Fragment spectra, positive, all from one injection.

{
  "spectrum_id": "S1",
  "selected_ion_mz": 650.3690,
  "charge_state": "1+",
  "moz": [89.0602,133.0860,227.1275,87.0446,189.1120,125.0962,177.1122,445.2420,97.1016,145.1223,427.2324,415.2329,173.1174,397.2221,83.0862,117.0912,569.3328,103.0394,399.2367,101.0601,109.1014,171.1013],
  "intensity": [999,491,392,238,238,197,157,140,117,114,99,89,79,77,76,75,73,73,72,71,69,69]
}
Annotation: Small ions: 109.1014 C8H13+, 103.0394 C4H7O3+, 101.0601 C5H9O2+, 97.1016 C7H13+, 89.0602 C4H9O2+, 87.0446 C4H7O2+, 83.0862 C6H11+. Possible markers: 89.0602 (polyethylene glycol unit). Formula candidates: C38H52NO8+, score 0.25. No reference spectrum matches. Eluted at 283 s.

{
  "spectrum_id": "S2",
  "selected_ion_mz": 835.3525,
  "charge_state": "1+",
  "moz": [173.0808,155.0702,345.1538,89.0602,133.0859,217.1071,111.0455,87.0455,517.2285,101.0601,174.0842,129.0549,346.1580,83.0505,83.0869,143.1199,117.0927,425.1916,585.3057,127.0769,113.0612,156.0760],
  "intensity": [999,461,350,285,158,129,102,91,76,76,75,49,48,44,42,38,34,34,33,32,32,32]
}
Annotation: Small ions: 101.0601 C5H9O2+, 89.0602 C4H9O2+. Possible markers: 89.0602 (polyethylene glycol unit). No confident formula. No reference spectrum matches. Eluted at 283 s.

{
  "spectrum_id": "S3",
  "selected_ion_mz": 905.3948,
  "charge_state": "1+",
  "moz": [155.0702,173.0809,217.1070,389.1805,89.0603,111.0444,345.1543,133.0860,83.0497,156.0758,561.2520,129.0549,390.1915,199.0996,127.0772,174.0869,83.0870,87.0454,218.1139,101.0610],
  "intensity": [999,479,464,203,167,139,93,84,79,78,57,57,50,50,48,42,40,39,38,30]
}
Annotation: Small ions: 111.0444 C6H7O2+, 89.0603 C4H9O2+, 83.0497 C5H7O+. Possible markers: 89.0603 (polyethylene glycol unit). No confident formula. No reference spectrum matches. Eluted at 283 s.

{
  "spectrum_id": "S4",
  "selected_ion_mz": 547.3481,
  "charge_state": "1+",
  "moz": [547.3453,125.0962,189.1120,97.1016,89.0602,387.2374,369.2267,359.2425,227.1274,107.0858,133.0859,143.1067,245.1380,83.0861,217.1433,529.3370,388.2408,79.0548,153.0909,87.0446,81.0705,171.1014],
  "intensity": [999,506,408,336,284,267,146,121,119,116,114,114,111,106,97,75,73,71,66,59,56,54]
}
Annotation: Ion C28H51O10+, likely [M+H]+ of C28H50O10; structure open. Confidence 0.84. Eluted at 283 s.
Peak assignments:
  m/z 547.3453 C28H51O10+ (precursor)
  m/z 529.3370 C28H49O9+
  m/z 387.2374 C20H35O7+
  m/z 369.2267 C20H33O6+
  m/z 359.2425 C19H35O6+
  m/z 245.1380 C12H21O5+
  m/z 227.1274 C12H19O4+
  m/z 217.1433 C11H21O4+
  m/z 189.1120 C9H17O4+
  m/z 171.1014 C9H15O3+
  m/z 153.0909 C9H13O2+
  m/z 143.1067 C8H15O2+
  m/z 125.0962 C8H13O+
  m/z 107.0858 C8H11+
  m/z 97.1016 C7H13+
  m/z 89.0602 C4H9O2+
  m/z 87.0446 C4H7O2+
  m/z 83.0861 C6H11+
  m/z 81.0705 C6H9+
  m/z 79.0548 C6H7+

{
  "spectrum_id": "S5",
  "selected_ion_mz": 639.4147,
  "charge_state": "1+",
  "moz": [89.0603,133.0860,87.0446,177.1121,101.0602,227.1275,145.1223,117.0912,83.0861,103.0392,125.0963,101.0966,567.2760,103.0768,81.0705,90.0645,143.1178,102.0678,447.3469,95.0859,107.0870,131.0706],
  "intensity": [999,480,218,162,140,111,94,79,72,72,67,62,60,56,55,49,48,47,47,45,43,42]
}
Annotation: Small ions: 103.0392 C4H7O3+, 101.0966 C6H13O+, 101.0602 C5H9O2+, 89.0603 C4H9O2+, 87.0446 C4H7O2+, 83.0861 C6H11+, 81.0705 C6H9+. Possible markers: 89.0603 (polyethylene glycol unit). No confident formula. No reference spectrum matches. Eluted at 285 s.

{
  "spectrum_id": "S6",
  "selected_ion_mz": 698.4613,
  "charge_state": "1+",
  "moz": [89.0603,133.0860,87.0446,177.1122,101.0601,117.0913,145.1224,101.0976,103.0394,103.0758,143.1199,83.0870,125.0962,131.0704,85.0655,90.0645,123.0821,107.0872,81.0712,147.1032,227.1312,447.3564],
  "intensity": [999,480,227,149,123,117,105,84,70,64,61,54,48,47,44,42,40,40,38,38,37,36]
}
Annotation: Small ions: 103.0758 C5H11O2+, 103.0394 C4H7O3+, 101.0601 C5H9O2+, 89.0603 C4H9O2+, 87.0446 C4H7O2+. Possible markers: 89.0603 (polyethylene glycol unit). No confident formula. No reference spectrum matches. Eluted at 285 s.

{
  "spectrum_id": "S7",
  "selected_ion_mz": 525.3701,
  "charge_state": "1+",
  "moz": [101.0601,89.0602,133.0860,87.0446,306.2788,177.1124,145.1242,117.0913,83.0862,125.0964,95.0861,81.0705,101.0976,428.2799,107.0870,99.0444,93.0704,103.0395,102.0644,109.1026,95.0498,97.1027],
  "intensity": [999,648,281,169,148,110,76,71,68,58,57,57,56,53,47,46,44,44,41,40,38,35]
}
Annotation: Small ions: 101.0601 C5H9O2+, 95.0861 C7H11+, 89.0602 C4H9O2+, 87.0446 C4H7O2+, 83.0862 C6H11+, 81.0705 C6H9+. Possible markers: 89.0602 (polyethylene glycol unit). No confident formula. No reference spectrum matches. Eluted at 285 s.

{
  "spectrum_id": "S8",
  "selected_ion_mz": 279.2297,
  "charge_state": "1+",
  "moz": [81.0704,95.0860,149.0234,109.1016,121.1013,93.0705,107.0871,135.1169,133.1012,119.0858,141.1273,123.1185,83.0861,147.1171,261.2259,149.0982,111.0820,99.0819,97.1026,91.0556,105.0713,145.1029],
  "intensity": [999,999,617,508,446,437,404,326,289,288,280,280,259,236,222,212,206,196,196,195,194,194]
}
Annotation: Small ions: 83.0861 C6H11+. No confident formula. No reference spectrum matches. Eluted at 285 s.

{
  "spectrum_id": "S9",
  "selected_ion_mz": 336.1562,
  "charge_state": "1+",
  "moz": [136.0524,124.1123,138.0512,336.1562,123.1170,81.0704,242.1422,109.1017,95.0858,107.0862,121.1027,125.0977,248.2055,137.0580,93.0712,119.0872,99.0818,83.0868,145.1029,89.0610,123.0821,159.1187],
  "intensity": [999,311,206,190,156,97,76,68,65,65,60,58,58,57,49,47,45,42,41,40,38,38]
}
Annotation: Small ions: 124.1123 C8H14N+, 123.1170 C9H15+, 109.1017 C8H13+, 107.0862 C8H11+, 95.0858 C7H11+, 81.0704 C6H9+. No confident formula. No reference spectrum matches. Eluted at 285 s.

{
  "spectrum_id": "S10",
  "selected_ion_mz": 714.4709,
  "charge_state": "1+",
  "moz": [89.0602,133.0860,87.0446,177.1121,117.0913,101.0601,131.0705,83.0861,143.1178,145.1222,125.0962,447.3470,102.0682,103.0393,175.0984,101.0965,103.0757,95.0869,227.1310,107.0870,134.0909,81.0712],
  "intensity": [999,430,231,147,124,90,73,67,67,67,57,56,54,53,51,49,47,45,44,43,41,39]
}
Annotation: Small ions: 103.0393 C4H7O3+, 101.0601 C5H9O2+, 89.0602 C4H9O2+, 87.0446 C4H7O2+, 83.0861 C6H11+. Possible markers: 89.0602 (polyethylene glycol unit). No confident formula. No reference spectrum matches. Eluted at 286 s.

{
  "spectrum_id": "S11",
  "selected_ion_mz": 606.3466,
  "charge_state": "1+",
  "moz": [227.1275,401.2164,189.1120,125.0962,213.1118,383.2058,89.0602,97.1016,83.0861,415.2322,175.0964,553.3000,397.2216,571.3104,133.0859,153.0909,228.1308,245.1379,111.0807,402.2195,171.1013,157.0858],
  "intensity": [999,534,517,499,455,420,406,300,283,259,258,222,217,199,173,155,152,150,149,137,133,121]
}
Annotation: Best ion formula, uncertain: C29H52NO12+. Eluted at 286 s.
Peak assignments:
  m/z 571.3104 C29H47O11+
  m/z 553.3000 C29H45O10+
  m/z 415.2322 C21H35O8+
  m/z 401.2164 C20H33O8+
  m/z 397.2216 C21H33O7+
  m/z 383.2058 C20H31O7+
  m/z 245.1379 C12H21O5+
  m/z 227.1275 C12H19O4+
  m/z 213.1118 C11H17O4+
  m/z 189.1120 C9H17O4+
  m/z 175.0964 C8H15O4+
  m/z 171.1013 C9H15O3+
  m/z 157.0858 C8H13O3+
  m/z 153.0909 C9H13O2+
  m/z 125.0962 C8H13O+
  m/z 111.0807 C7H11O+
  m/z 97.1016 C7H13+
  m/z 89.0602 C4H9O2+
  m/z 83.0861 C6H11+

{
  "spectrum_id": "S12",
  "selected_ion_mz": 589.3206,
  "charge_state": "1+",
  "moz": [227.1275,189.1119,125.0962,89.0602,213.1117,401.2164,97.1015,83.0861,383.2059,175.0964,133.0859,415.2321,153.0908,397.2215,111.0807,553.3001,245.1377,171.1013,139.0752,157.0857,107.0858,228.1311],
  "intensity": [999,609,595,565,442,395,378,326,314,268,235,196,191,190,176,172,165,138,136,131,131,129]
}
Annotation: Best ion formula, uncertain: C29H49O12+. Eluted at 286 s.
Peak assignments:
  m/z 553.3001 C29H45O10+
  m/z 415.2321 C21H35O8+
  m/z 401.2164 C20H33O8+
  m/z 397.2215 C21H33O7+
  m/z 383.2059 C20H31O7+
  m/z 245.1377 C12H21O5+
  m/z 227.1275 C12H19O4+
  m/z 213.1117 C11H17O4+
  m/z 189.1119 C9H17O4+
  m/z 175.0964 C8H15O4+
  m/z 171.1013 C9H15O3+
  m/z 157.0857 C8H13O3+
  m/z 153.0908 C9H13O2+
  m/z 139.0752 C8H11O2+
  m/z 125.0962 C8H13O+
  m/z 111.0807 C7H11O+
  m/z 107.0858 C8H11+
  m/z 97.1015 C7H13+
  m/z 89.0602 C4H9O2+
  m/z 83.0861 C6H11+

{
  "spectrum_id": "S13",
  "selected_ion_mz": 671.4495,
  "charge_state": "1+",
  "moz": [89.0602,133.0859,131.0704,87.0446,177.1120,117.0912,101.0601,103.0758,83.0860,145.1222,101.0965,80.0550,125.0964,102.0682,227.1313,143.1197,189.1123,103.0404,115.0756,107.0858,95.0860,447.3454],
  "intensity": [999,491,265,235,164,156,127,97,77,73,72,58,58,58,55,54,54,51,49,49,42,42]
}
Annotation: Small ions: 103.0758 C5H11O2+, 101.0965 C6H13O+, 101.0601 C5H9O2+, 89.0602 C4H9O2+, 87.0446 C4H7O2+, 83.0860 C6H11+. Possible markers: 89.0602 (polyethylene glycol unit). Formula candidates: C40H63O8+, score 0.29; C38H64NaO8+, score 0.20. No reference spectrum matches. Eluted at 286 s.

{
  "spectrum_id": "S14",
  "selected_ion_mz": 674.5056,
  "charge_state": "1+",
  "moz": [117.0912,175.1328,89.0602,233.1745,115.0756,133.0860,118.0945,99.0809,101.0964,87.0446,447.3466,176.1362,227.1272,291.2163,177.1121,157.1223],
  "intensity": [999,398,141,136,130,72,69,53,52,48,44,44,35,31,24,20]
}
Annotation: Tentatively PPG (11), CC(O)COC(C)COC(C)COC(C)COC(C)COC(C)COC(C)COC(C)COC(C)COC(C)COC(C)CO (C33H68O12, [M+NH4]+). Likely class: Organooxygen compounds. Confidence 0.51. Eluted at 287 s.
Structure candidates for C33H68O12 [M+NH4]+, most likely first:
  PPG (11), CC(O)COC(C)COC(C)COC(C)COC(C)COC(C)COC(C)COC(C)COC(C)COC(C)COC(C)CO 0.51
  none of these 0.49
Peak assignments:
  m/z 233.1745 C12H25O4+
  m/z 175.1328 C9H19O3+
  m/z 117.0912 C6H13O2+
  m/z 115.0756 C6H11O2+
  m/z 101.0964 C6H13O+
  m/z 99.0809 C6H11O+
  m/z 89.0602 C4H9O2+
  m/z 87.0446 C4H7O2+

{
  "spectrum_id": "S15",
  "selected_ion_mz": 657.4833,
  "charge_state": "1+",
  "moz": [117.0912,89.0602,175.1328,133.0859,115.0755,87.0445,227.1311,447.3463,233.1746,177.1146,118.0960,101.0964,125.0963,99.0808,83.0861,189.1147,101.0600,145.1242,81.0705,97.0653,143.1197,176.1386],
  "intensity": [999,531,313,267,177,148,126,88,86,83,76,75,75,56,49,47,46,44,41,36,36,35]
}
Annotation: Small ions: 99.0808 C6H11O+, 89.0602 C4H9O2+, 87.0445 C4H7O2+. Possible markers: 89.0602 (polyethylene glycol unit). No confident formula. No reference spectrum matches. Eluted at 287 s.

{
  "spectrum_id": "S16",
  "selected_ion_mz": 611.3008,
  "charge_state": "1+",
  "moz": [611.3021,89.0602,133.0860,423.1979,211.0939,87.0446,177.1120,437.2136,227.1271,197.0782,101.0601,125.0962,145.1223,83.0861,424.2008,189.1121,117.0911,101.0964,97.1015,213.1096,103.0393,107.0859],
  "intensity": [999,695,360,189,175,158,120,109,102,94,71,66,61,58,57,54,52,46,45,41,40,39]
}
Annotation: Best ion formula, uncertain: C29H48NaO12+. Eluted at 287 s.
Peak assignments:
  m/z 611.3021 C29H48NaO12+ (precursor)
  m/z 437.2136 C21H34NaO8+
  m/z 423.1979 C20H32NaO8+
  m/z 213.1096 C9H18NaO4+
  m/z 211.0939 C9H16NaO4+
  m/z 197.0782 C8H14NaO4+
  m/z 189.1121 C9H17O4+
  m/z 177.1120 C8H17O4+
  m/z 145.1223 C8H17O2+
  m/z 125.0962 C8H13O+
  m/z 117.0911 C6H13O2+
  m/z 107.0859 C8H11+
  m/z 103.0393 C4H7O3+
  m/z 101.0964 C6H13O+
  m/z 101.0601 C5H9O2+
  m/z 97.1015 C7H13+
  m/z 89.0602 C4H9O2+
  m/z 87.0446 C4H7O2+
  m/z 83.0861 C6H11+

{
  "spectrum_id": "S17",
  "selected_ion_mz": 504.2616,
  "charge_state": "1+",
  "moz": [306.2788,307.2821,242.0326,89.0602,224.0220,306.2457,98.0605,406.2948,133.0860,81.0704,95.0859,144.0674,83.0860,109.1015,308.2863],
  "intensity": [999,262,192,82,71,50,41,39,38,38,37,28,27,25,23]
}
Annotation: Best ion formula, uncertain: C24H42NO8S+. Confidence 0.56. Eluted at 287 s.
Structure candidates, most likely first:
  CCCCCCCCCCCCCC=CC=CC(=O)NCCOC(=O)CC(C(=O)O)S(=O)(=O)O as [M+H]+ 0.20
  CCCCCCC(O)CC=CCCCCCCCC(=O)NCCOC(=O)C(CC(=O)O)S(=O)(=O)O as [M+H-H2O]+ 0.03
  none of these 0.77
Peak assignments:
  m/z 306.2788 C20H36NO+
  m/z 306.2457 C16H36NO2S+
  m/z 242.0326 C6H12NO7S+
  m/z 224.0220 C6H10NO6S+
  m/z 98.0605 C5H8NO+
  m/z 89.0602 C4H9O2+

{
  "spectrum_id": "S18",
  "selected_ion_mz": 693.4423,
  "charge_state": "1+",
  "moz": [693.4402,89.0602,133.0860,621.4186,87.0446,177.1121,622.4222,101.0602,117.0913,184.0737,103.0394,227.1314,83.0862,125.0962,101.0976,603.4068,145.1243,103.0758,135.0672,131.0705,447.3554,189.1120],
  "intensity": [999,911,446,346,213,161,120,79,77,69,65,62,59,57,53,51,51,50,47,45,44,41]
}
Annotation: Best ion formula, uncertain: C33H66NaO13+. Another ion of the same compound would help confirm this. Confidence 0.61. Eluted at 288 s.
Peak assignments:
  m/z 693.4402 C33H66NaO13+ (precursor)
  m/z 603.4068 C30H60NaO10+
  m/z 189.1120 C9H17O4+
  m/z 177.1121 C8H17O4+
  m/z 131.0705 C6H11O3+
  m/z 125.0962 C8H13O+
  m/z 117.0913 C6H13O2+
  m/z 103.0758 C5H11O2+
  m/z 103.0394 C4H7O3+
  m/z 101.0602 C5H9O2+
  m/z 89.0602 C4H9O2+
  m/z 87.0446 C4H7O2+
  m/z 83.0862 C6H11+

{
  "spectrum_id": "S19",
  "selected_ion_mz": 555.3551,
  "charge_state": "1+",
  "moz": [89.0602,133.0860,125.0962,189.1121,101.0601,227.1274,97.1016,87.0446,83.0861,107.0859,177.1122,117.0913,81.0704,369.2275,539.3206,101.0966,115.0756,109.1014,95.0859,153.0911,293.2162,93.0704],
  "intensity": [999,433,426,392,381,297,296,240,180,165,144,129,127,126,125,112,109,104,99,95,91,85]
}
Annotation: Best ion formula, uncertain: C30H51O9+. The call may need more than this one scan. Confidence 0.52. Eluted at 288 s.
Peak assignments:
  m/z 539.3206 C29H47O9+
  m/z 369.2275 C20H33O6+
  m/z 227.1274 C12H19O4+
  m/z 189.1121 C9H17O4+
  m/z 177.1122 C8H17O4+
  m/z 153.0911 C9H13O2+
  m/z 125.0962 C8H13O+
  m/z 117.0913 C6H13O2+
  m/z 115.0756 C6H11O2+
  m/z 109.1014 C8H13+
  m/z 107.0859 C8H11+
  m/z 101.0966 C6H13O+
  m/z 101.0601 C5H9O2+
  m/z 97.1016 C7H13+
  m/z 95.0859 C7H11+
  m/z 93.0704 C7H9+
  m/z 89.0602 C4H9O2+
  m/z 87.0446 C4H7O2+
  m/z 83.0861 C6H11+
  m/z 81.0704 C6H9+

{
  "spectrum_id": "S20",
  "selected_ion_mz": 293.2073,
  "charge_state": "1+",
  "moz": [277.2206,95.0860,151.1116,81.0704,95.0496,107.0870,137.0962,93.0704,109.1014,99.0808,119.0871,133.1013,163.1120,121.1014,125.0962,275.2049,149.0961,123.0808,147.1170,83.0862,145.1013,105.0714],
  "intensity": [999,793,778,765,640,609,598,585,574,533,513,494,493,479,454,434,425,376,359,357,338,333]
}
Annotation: Small ions: 109.1014 C8H13+, 99.0808 C6H11O+, 95.0860 C7H11+, 93.0704 C7H9+, 83.0862 C6H11+, 81.0704 C6H9+. No confident formula. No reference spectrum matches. Eluted at 288 s.

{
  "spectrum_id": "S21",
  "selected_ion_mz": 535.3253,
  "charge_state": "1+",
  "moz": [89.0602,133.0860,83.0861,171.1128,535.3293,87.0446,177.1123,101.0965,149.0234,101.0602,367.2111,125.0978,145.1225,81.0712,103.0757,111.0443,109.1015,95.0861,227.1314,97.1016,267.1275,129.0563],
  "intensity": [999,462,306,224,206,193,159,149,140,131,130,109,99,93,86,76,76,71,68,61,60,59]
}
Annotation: Small ions: 109.1015 C8H13+, 103.0757 C5H11O2+, 101.0965 C6H13O+, 101.0602 C5H9O2+, 97.1016 C7H13+, 95.0861 C7H11+, 89.0602 C4H9O2+, 87.0446 C4H7O2+, 83.0861 C6H11+. Possible markers: 89.0602 (polyethylene glycol unit). No confident formula. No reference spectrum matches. Eluted at 288 s.

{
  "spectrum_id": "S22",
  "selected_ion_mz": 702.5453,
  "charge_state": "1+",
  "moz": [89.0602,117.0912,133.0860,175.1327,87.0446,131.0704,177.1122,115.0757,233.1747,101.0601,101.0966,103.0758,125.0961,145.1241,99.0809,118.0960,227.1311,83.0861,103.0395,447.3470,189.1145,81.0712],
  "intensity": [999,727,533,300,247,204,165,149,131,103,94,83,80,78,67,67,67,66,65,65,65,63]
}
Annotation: Small ions: 115.0757 C6H11O2+, 103.0758 C5H11O2+, 103.0395 C4H7O3+, 101.0966 C6H13O+, 101.0601 C5H9O2+, 99.0809 C6H11O+, 89.0602 C4H9O2+, 87.0446 C4H7O2+, 83.0861 C6H11+. Possible markers: 89.0602 (polyethylene glycol unit). No confident formula. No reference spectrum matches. Eluted at 288 s.

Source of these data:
Organism or sample type: Homo sapiens
Mass spectrometer: Q Exactive
Preparation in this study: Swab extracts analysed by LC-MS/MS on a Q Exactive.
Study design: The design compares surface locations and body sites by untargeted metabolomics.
Material: skin swab
Area: right
Study: MS Human habitat Group 3
Accession: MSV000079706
